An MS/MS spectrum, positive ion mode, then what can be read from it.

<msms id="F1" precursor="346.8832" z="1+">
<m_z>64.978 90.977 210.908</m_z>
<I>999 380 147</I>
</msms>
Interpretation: Reads as inorganic or metal-containing ion. (p = 0.80). Eluted at 8.4 min.

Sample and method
Species: Homo sapiens
Mass spectrometer: Q Exactive
Material: feces
Method: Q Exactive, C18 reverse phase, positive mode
Extract: methanol-water (1:1)
Treatment: vegan diet
Material form: lyophilized
Project: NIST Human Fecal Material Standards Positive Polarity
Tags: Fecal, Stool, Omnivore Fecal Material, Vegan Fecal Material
